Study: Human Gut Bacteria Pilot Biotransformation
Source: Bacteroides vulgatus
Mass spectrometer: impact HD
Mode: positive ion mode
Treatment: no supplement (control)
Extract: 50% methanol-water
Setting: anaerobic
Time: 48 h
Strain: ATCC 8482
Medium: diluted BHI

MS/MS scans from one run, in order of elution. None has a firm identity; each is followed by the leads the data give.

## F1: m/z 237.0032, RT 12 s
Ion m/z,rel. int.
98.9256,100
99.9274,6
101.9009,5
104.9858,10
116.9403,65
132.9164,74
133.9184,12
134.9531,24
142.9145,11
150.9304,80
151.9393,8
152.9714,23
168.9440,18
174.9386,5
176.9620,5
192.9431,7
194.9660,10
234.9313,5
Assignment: Reads as inorganic or metal-containing ion. Confidence 0.80.

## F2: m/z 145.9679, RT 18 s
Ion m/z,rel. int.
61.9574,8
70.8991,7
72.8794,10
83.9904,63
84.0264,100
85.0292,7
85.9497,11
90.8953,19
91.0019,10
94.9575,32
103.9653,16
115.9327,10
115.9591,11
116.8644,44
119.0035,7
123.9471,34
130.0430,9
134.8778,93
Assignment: Reads as inorganic or metal-containing ion. Confidence 0.80.

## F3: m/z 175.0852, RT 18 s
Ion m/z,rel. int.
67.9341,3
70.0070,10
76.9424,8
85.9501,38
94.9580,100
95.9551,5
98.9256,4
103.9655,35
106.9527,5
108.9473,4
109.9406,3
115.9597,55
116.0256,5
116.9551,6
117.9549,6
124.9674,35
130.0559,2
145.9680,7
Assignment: Reads as inorganic or metal-containing ion. Confidence 0.80.

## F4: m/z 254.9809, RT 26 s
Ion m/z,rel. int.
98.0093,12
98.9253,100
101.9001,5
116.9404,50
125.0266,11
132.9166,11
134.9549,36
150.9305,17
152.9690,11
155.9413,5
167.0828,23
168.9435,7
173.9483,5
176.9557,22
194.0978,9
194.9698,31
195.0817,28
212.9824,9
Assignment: Reads as inorganic or metal-containing ion. Confidence 0.80.

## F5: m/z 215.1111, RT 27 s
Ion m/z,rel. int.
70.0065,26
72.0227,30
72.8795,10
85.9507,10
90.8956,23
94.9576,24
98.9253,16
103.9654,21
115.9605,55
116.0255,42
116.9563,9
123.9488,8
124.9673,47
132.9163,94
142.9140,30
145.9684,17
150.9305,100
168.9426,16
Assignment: Reads as inorganic or metal-containing ion. Confidence 0.80.

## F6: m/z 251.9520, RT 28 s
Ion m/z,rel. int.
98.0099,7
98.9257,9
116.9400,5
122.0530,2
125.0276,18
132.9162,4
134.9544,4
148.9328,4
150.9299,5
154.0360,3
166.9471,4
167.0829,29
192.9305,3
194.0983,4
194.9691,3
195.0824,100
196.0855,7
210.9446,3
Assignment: Reads as inorganic or metal-containing ion. A better scan would help confirm this. Confidence 0.67.

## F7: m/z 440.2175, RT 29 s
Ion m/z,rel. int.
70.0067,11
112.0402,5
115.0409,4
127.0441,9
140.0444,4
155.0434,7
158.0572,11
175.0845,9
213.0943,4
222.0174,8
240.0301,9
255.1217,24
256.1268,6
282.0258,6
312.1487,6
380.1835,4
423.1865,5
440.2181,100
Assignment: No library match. No formula scored well.

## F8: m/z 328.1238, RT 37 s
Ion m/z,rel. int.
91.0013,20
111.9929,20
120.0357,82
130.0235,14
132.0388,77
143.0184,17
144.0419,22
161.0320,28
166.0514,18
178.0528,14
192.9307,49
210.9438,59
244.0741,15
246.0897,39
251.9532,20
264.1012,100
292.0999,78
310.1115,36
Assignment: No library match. No formula scored well. Neutral losses: H2O to 310.1115.
